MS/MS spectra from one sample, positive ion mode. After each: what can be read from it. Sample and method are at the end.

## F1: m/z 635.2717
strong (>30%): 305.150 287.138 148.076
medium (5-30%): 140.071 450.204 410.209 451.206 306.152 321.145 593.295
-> Ion C33H39N4O9+, likely [M+H]+ of C33H38N4O9; structure open. Class: Tetrapyrroles and derivatives. (p = 0.89). Observed at 227 s.
Peak assignments: 140.071: C7H10NO2+ | 148.076: C9H10NO+ | 305.150: C16H21N2O4+ | 321.145: C16H21N2O5+ | 410.209: C23H28N3O4+ | 450.204: C25H28N3O5+

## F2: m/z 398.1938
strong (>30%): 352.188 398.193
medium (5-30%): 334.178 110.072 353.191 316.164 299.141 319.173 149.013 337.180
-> Losses from the precursor: CH2O2 to 352.188, CH2O2 + H2O to 334.178. Candidate ion formulas, none certain: C18H28N3O7+ (score 0.26, explains 62%). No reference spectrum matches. Observed at 162 s.

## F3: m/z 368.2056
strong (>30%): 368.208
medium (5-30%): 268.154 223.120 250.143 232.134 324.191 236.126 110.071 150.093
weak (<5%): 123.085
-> Fragments with one fitting formula: 150.093 C9H12NO+, 110.071 C5H8N3+. Commonly read as 110.071 (histidine immonium), though other structures fit. Formula: undetermined. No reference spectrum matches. Observed at 158 s.

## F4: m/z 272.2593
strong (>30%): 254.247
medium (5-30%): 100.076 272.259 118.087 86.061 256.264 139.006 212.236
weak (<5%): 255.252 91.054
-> Composition C16H34NO2+; not identified further. A better scan would help confirm this. Observed at 322 s.

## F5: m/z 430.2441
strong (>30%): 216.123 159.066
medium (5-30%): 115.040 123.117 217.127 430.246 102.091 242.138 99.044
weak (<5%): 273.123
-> Likely COC(=O)CCC(=O)OCCN1C(C)(C)CC(OC(=O)CCC(=O)OC)CC1(C)C (C21H35NO8, [M+H]+). Class: Carboxylic acids and derivatives. (p = 0.76). Observed at 211 s.
Ranked candidates for C21H35NO8 [M+H]+: 76% COC(=O)CCC(=O)OCCN1C(C)(C)CC(OC(=O)CCC(=O)OC)CC1(C)C | 24% something else
Peak assignments: 99.044: C5H7O2+ | 102.091: C5H12NO+ | 115.040: C5H7O3+ | 123.117: C9H15+ | 159.066: C7H11O4+ | 216.123: C10H18NO4+ | 430.246: C21H36NO8+ (precursor)

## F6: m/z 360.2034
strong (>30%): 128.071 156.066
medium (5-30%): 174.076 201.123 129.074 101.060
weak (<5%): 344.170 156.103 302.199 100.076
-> Ion C17H30NO7+, likely [M+H]+ of C17H29NO7; structure open. Class: Carboxylic acids and derivatives. (p = 0.86). Observed at 188 s.
Peak assignments: 100.076: C5H10NO+ | 101.060: C5H9O2+ | 128.071: C6H10NO2+ | 156.066: C7H10NO3+ | 156.103: C8H14NO2+ | 174.076: C7H12NO4+ | 302.199: C15H28NO5+ (C2H2O2 lost) | 344.170: C16H26NO7+ (CH4 lost)

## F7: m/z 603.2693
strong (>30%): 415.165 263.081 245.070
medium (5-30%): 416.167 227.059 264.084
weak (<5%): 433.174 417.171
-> Candidate ion formulas, none certain: C32H40N2NaO8+ (score 0.15, explains 100%). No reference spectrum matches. Observed at 216 s.

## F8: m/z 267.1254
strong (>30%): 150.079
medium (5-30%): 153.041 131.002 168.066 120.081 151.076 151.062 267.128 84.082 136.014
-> Fragments with one fitting formula: 120.081 C8H10N+, 84.082 C5H10N+. Formula: undetermined. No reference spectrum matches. Observed at 39 s.

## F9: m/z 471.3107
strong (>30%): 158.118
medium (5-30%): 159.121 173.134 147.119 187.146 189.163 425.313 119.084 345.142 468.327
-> Tentative composition C29H43O5+. Some main peaks are unassigned, so the spectrum may be mixed. Observed at 263 s.

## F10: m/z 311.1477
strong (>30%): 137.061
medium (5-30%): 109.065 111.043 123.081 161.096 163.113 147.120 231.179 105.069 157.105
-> Fragments with one fitting formula: 123.081 C8H11O+, 109.065 C7H9O+. Formula: undetermined. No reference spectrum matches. Observed at 315 s.

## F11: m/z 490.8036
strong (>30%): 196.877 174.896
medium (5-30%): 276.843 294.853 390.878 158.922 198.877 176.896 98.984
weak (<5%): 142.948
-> Likely inorganic or metal-containing ion. (p = 0.65). Observed at 17 s.

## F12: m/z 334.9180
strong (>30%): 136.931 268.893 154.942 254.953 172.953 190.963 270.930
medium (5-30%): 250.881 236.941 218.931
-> Likely inorganic or metal-containing ion. (p = 0.80). Observed at 18 s.

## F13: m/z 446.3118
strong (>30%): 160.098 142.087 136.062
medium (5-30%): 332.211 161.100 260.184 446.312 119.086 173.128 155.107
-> Fragments with one fitting formula: 160.098 C7H14NO3+, 142.087 C7H12NO2+, 119.086 C9H11+. Formula: undetermined. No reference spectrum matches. Observed at 259 s.

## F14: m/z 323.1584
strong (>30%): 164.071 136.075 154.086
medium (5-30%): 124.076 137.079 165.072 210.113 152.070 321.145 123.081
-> Formula: undetermined. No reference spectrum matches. Observed at 167 s.

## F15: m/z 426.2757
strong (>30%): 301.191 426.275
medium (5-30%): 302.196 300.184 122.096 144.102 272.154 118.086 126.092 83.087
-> Fragments with one fitting formula: 126.092 C7H12NO+, 122.096 C8H12N+, 118.086 C5H12NO2+, 83.087 C6H11+. Candidate ion formulas, none certain: C25H36N3O3+ (score 0.26, explains 77%). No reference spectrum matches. Observed at 266 s.

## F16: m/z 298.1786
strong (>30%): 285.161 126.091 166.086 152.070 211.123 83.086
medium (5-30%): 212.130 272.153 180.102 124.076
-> Fragments with one fitting formula: 83.086 C6H11+. Formula: undetermined. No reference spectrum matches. Observed at 252 s.

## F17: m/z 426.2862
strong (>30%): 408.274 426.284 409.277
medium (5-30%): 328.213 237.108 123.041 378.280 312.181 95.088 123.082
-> Fragments with one fitting formula: 123.082 C8H11O+. Formula: undetermined. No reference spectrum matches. Observed at 310 s.

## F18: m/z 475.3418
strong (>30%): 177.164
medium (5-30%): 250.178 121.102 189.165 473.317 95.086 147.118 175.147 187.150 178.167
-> Ion C29H47O5+, likely [M+H]+ of C29H46O5; structure open. (p = 0.89). Observed at 301 s.
Peak assignments: 95.086: C7H11+ | 121.102: C9H13+ | 147.118: C11H15+ | 177.164: C13H21+ | 187.150: C14H19+ | 189.165: C14H21+

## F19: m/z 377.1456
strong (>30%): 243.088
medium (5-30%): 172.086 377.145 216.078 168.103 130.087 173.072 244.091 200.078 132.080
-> Tentatively Riboflavin, Cc1cc2nc3c(=O)[nH]c(=O)nc-3n(CC(O)C(O)C(O)CO)c2cc1C (C17H20N4O6, [M+H]+). Class: Pteridines and derivatives. (p = 0.56). Observed at 176 s.
Ranked candidates for C17H20N4O6 [M+H]+: 56% Riboflavin, Cc1cc2nc3c(=O)[nH]c(=O)nc-3n(CC(O)C(O)C(O)CO)c2cc1C | 6% Cc1ccc2c(nc3c(=O)[nH]c(=O)nc-3n2CC(O)C(O)C(O)CO)c1C | 38% something else
Peak assignments: 130.087: C6H12NO2+ | 168.103: C9H14NO2+ | 173.072: C10H9N2O+ | 216.078: C11H10N3O2+ | 377.145: C17H21N4O6+ (precursor)

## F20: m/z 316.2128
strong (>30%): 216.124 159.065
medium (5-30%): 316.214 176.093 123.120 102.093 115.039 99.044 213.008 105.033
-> Tentatively COC(=O)CCC(=O)OCCN1C(C)(C)CC(O)CC1(C)C (C16H29NO5, [M+H]+). (p = 0.63). Observed at 122 s.
Ranked candidates for C16H29NO5 [M+H]+: 63% COC(=O)CCC(=O)OCCN1C(C)(C)CC(O)CC1(C)C | 6% C=C(CC(=O)OC)OOCCN1C(C)(C)CC(O)CC1(C)C | 3% COC(=O)CCC(=O)OCCN1C(C)(C)CCC(O)C1(C)C | 28% something else
Peak assignments: 99.044: C5H7O2+ | 115.039: C5H7O3+ | 159.065: C7H11O4+ | 176.093: C7H14NO4+ | 216.124: C10H18NO4+ | 316.214: C16H30NO5+ (precursor)

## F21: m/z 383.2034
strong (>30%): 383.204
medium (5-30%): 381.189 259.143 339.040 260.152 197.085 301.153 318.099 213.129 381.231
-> Formula: undetermined. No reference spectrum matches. Observed at 228 s.

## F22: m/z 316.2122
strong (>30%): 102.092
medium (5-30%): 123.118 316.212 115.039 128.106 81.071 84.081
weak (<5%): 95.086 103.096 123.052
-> Ion C16H30NO5+, likely [M+H]+ of C16H29NO5; structure open. Class: Fatty Acyls. (p = 0.90). Observed at 155 s.
Ranked candidates for C16H29NO5 [M+H]+: 11% COC(=O)CCC(=O)OCCN1C(C)(C)CC(O)CC1(C)C | 3% CC1(C)CC(OC(=O)CCCC(=O)O)CC(C)(C)N1CCO (in silico) | 3% COC(=O)CCC(=O)OC1CC(C)(C)N(CCO)C(C)(C)C1 (in silico) | 83% something else
Peak assignments: 84.081: C5H10N+ | 95.086: C7H11+ | 102.092: C5H12NO+ | 115.039: C5H7O3+ | 123.118: C9H15+ | 316.212: C16H30NO5+ (precursor)

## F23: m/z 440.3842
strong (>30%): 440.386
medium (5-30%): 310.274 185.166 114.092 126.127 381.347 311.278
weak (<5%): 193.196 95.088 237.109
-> Tentative composition C25H50N3O3+. (p = 0.54). Observed at 275 s.
Peak assignments: 114.092: C6H12NO+ | 185.166: C10H21N2O+ | 193.196: C14H25+ | 310.274: C19H36NO2+ | 440.386: C25H50N3O3+ (precursor)

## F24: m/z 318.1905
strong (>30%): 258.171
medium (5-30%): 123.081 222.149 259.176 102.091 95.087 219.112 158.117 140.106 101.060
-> Tentative composition C15H28NO6+. (p = 0.79). Observed at 164 s.
Peak assignments: 95.087: C7H11+ | 101.060: C5H9O2+ | 102.091: C5H12NO+ | 123.081: C8H11O+ | 222.149: C13H20NO2+ (C2H8O4 lost) | 258.171: C13H24NO4+ (C2H4O2 lost)

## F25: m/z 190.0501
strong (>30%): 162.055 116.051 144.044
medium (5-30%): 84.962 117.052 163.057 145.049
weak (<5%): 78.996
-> Composition C10H8NO3+; not identified further. A better scan would help confirm this. Observed at 96 s.

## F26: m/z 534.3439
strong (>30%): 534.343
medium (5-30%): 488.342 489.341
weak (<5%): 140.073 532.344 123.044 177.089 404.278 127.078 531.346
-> Losses from the precursor: CH2O2 to 488.342. Formula: undetermined. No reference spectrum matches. Observed at 281 s.

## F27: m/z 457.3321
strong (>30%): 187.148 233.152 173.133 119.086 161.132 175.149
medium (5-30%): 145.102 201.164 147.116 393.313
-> Ion C29H45O4+, likely [M+H]+ of C29H44O4; structure open. (p = 0.84). Observed at 384 s.
Ranked candidates for C29H44O4 [M+H]+: 19% 30-Norhederagenin, C=C1CCC2(C(=O)O)CCC3(C)C(=CCC4C5(C)CCC(O)C(C)(CO)C5CCC43C)C2C1 | 4% CC1CCCC2(C(=O)O)CCC3(C)C(=CCC4C5(C)CC(O)C(=O)C(C)(C)C5CCC43C)C12 | 77% something else
Peak assignments: 119.086: C9H11+ | 145.102: C11H13+ | 161.132: C12H17+ | 173.133: C13H17+ | 175.149: C13H19+ | 187.148: C14H19+ | 201.164: C15H21+

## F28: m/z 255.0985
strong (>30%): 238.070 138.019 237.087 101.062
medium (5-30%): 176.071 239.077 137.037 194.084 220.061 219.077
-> Losses from the precursor: H2O to 237.087, H2O + NH3 to 220.061, 2 H2O to 219.077. Formula: undetermined. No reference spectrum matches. Observed at 160 s.

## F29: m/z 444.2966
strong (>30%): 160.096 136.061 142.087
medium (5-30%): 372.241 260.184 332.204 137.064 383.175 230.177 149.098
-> Fragments with one fitting formula: 149.098 C10H13O+, 142.087 C7H12NO2+. Formula: undetermined. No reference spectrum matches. Observed at 249 s.

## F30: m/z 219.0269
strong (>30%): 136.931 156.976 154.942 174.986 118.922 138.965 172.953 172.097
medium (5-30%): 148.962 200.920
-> Likely inorganic or metal-containing ion. A better scan would help confirm this. (p = 0.78). Observed at 16 s.

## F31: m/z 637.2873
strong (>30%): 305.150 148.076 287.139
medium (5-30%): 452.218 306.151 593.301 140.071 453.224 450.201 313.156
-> Ion C33H41N4O9+, likely [M+H]+ of C33H40N4O9; structure open. A better scan would help confirm this. (p = 0.82). Observed at 208 s.
Peak assignments: 140.071: C7H10NO2+ | 148.076: C9H10NO+ | 287.139: C16H19N2O3+ | 305.150: C16H21N2O4+ | 313.156: C18H21N2O3+ | 450.201: C22H30N2O8+• | 452.218: C25H30N3O5+ | 593.301: C32H41N4O7+ (CO2 lost)

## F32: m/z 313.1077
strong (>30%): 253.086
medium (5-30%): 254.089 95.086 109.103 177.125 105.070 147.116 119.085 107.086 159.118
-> Ion C18H17O5+, likely [M+H]+ of C18H16O5; structure open. (p = 0.77). Observed at 280 s.
Peak assignments: 95.086: C7H11+ | 105.070: C8H9+ | 107.086: C8H11+ | 253.086: C16H13O3+ (C2H4O2 lost)

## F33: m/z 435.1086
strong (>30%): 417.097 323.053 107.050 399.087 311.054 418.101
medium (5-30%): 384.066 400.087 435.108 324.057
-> Fragments with one fitting formula: 107.050 C7H7O+. Candidate ion formulas, none certain: C23H14F3N4O2+ (score 0.25, explains 68%). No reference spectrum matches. Observed at 245 s.

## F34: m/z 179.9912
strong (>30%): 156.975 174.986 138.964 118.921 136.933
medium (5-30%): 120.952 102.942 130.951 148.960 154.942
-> Likely inorganic or metal-containing ion. (p = 0.80). Observed at 14 s.

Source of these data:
Source: Rhinoceros unicornis
Instrument: maXis
Study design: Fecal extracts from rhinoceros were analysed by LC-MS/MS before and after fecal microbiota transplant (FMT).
Extract: methanol
Method: maXis C18 UHPLC positive
Material: feces
Data set: SD Zoo - Rhino FMT - Maxis
Keywords: Rhino, fecal
